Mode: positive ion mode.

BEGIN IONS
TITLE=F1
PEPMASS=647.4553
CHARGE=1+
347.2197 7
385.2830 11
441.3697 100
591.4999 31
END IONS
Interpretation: Ion formula C42H64O3P+; adduct and structure open. A better scan would help confirm this. RT 65.6 min.

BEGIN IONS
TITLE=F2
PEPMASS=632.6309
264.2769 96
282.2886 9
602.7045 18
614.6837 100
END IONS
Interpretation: Ion formula C42H82NO2+; adduct and structure open. A better scan would help confirm this. Much of the strong signal is not assigned to this ion. RT 65.6 min.

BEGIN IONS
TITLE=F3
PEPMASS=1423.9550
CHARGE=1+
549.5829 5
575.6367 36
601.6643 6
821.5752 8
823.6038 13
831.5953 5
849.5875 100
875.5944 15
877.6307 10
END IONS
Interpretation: Tentative composition C77H142NaO17P2+. A better scan would help confirm this. Much of the strong signal is not assigned to this ion. RT 65.7 min.

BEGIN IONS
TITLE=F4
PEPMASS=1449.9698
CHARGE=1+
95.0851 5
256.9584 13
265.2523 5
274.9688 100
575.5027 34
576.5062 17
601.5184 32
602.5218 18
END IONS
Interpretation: Tentative composition C79H144NaO17P2+. (p = 0.64). RT 65.8 min.
Fragment ions: 274.9688 C3H10NaO9P2+; 265.2523 C18H33O+; 256.9584 C3H8NaO8P2+; 95.0851 C7H11+

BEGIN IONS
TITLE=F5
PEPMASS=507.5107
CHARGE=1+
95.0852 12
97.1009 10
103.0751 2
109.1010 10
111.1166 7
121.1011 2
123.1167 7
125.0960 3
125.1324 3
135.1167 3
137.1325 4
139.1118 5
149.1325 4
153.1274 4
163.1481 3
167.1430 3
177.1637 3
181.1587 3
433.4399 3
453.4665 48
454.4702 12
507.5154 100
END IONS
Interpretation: Tentative composition C34H67O2+. (p = 0.52). RT 65.8 min.
Fragment ions: 507.5154 precursor; 453.4665 C30H61O2+; 433.4399 C30H57O+; 181.1587 C12H21O+; 177.1637 C13H21+; 167.1430 C11H19O+; 163.1481 C12H19+; 153.1274 C10H17O+; 149.1325 C11H17+; 139.1118 C9H15O+; 137.1325 C10H17+; 135.1167 C10H15+; 125.1324 C9H17+; 125.0960 C8H13O+; 123.1167 C9H15+; 121.1011 C9H13+; 111.1166 C8H15+; 109.1010 C8H13+; 103.0751 C5H11O2+; 97.1009 C7H13+; 95.0852 C7H11+

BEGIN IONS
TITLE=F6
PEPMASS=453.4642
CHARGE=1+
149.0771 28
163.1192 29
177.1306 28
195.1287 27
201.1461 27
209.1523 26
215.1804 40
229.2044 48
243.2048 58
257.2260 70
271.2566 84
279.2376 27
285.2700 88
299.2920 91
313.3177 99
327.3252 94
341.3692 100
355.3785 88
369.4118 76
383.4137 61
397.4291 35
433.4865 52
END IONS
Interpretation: Tentative composition C30H61O2+. Much of the strong signal is not assigned to this ion. RT 65.8 min.

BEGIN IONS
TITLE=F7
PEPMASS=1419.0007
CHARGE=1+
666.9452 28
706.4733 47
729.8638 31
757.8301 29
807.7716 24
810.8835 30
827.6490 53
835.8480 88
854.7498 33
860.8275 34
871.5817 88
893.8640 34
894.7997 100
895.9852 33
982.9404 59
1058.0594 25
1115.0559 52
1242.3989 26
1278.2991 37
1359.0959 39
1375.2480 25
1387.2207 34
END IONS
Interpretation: Tentative composition C77H146NO17P2+. A better scan would help confirm this. Much of the strong signal is not assigned to this ion. RT 65.9 min.

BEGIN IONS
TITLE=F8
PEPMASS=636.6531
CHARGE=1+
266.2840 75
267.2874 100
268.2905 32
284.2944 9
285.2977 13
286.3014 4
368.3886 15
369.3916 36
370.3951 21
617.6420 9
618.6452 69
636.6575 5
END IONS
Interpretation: Tentative composition C42H84NO2+. The selected precursor is its M+2 isotope peak. RT 65.9 min.

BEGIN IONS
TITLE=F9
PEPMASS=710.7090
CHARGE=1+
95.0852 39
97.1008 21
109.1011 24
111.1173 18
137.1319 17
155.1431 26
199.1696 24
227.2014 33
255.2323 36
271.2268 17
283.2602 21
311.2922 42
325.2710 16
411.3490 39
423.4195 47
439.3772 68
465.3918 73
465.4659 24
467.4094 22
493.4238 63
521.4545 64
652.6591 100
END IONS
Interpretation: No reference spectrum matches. Formula: undetermined. By mass alone: 155.1431 C10H19O+, 137.1319 C10H17+, 111.1173 C8H15+, 109.1011 C8H13+, 97.1008 C7H13+, 95.0852 C7H11+. RT 66.2 min.

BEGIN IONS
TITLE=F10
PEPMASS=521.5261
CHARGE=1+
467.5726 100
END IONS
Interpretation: Tentative composition C35H69O2+. This ion alone may not settle the call. Much of the strong signal is not assigned to this ion. RT 66.7 min.

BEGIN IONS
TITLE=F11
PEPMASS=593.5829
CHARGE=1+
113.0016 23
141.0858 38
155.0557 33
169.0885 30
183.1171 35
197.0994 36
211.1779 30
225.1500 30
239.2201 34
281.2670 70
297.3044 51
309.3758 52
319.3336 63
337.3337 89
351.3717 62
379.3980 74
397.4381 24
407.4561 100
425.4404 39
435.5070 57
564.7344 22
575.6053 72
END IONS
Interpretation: Tentative composition C39H77O3+. A better scan would help confirm this. Much of the strong signal is not assigned to this ion. RT 66.9 min.

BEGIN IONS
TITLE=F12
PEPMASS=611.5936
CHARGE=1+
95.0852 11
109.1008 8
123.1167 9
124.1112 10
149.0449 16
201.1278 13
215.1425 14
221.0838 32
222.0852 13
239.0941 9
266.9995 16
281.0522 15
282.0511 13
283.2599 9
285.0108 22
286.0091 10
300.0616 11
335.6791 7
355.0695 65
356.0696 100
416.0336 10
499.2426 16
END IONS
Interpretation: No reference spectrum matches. Formula: undetermined. By mass alone: 124.1112 C8H14N+, 123.1167 C9H15+, 109.1008 C8H13+, 95.0852 C7H11+. RT 66.9 min.

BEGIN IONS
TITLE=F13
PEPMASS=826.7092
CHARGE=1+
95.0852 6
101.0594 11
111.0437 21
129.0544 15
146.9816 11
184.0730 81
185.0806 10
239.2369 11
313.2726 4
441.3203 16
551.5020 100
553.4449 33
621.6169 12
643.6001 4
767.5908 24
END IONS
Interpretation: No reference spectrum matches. Formula: undetermined. By mass alone: 129.0544 C6H9O3+, 95.0852 C7H11+. RT 67.0 min.

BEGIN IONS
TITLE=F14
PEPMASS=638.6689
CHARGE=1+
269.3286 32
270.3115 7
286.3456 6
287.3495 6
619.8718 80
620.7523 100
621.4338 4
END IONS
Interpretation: Tentative composition C42H86NO2+. The selected precursor is its M+2 isotope peak. RT 67.1 min.

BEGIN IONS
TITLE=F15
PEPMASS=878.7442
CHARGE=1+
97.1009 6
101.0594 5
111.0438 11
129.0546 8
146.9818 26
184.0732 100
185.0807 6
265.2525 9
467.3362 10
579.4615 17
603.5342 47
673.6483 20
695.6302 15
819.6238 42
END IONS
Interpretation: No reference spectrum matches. Formula: undetermined. By mass alone: 129.0546 C6H9O3+, 111.0438 C6H7O2+, 101.0594 C5H9O2+, 97.1009 C7H13+. RT 67.1 min.

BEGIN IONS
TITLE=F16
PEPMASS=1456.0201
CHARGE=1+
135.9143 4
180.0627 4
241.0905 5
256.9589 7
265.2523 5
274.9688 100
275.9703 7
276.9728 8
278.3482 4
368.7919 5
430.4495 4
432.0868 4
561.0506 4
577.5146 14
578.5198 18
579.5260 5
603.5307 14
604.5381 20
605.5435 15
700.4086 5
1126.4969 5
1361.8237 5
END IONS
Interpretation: Tentative composition C81H149O17P2+. This ion alone may not settle the call. RT 67.1 min.

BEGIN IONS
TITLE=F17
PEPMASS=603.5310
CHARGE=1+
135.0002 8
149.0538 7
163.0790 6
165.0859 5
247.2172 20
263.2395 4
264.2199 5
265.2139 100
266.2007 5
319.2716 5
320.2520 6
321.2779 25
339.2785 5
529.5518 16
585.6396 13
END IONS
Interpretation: Ion formula C39H71O4+; adduct and structure open. A better scan would help confirm this. RT 67.2 min.

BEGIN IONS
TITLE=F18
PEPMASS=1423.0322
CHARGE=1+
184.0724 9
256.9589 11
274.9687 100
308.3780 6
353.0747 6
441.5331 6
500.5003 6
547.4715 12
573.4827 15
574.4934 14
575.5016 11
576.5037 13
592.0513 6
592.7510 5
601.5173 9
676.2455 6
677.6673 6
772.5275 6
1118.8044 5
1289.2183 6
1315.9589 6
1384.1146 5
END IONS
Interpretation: Tentative composition C77H150NO17P2+. (p = 0.74). RT 67.2 min.
Fragment ions: 1315.9589 C70H141O17P2+; 353.0747 C9H23O10P2+; 184.0724 C5H15NO4P+

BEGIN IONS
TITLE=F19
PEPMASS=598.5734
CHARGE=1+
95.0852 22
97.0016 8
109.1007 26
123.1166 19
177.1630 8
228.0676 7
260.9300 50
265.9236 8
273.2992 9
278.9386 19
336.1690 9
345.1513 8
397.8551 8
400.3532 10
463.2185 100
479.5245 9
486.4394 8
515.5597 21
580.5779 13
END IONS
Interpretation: Tentative composition C37H76NO4+. RT 67.3 min.

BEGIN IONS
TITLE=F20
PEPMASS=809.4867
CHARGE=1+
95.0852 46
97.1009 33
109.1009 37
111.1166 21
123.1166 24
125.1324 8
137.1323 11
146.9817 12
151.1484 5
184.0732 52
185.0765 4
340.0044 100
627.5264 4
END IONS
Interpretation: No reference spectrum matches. Formula: undetermined. By mass alone: 137.1323 C10H17+, 125.1324 C9H17+, 123.1166 C9H15+, 111.1166 C8H15+, 109.1009 C8H13+, 97.1009 C7H13+, 95.0852 C7H11+. RT 67.3 min.

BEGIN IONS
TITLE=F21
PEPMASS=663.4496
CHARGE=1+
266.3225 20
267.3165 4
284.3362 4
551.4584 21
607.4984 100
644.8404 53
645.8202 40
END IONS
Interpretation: Tentative composition C42H64O4P+. A better scan would help confirm this. Much of the strong signal is not assigned to this ion. RT 67.4 min.

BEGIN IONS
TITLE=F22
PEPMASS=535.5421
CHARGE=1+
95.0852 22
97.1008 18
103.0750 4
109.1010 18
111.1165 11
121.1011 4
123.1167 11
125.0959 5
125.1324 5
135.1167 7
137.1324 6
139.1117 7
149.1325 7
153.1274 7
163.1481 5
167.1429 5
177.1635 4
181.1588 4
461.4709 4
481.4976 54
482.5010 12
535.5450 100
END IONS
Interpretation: Likely inorganic or metal-containing ion. A better scan would help confirm this. (p = 0.78). RT 67.4 min.

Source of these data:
Organism: Homo sapiens
Acquired on: LTQ Orbitrap Velos
Preparation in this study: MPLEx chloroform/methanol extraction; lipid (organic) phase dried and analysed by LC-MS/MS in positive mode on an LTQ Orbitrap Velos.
Time: 7 hours
Method: lipidomics, positive mode
Treatment: MERS-CoV delta35 mutant infection
Material: Calu-3 2B4 cells
Dataset: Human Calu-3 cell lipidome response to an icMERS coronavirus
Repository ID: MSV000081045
